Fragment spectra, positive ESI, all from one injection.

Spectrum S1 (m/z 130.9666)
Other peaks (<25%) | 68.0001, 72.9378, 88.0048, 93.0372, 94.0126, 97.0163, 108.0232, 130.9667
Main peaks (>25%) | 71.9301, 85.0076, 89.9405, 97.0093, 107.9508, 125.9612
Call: Reads as inorganic or metal-containing ion. Retention time: 15.9 min.

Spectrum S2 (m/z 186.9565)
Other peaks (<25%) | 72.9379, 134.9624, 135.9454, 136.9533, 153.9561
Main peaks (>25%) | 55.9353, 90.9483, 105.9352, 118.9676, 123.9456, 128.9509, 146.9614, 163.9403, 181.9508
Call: Reads as inorganic or metal-containing ion. Retention time: 16.0 min.

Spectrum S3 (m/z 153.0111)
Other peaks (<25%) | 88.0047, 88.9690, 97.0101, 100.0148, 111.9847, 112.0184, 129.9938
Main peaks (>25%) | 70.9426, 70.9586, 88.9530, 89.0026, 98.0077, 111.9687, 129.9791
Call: Reads as inorganic or metal-containing ion. This scan alone may not settle the call. Retention time: 16.0 min.

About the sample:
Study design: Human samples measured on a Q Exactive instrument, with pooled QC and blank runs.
Sample: run type: blank; method: Q Exactive
Data set: data grenoble-08-06-2020-blabla
Accession: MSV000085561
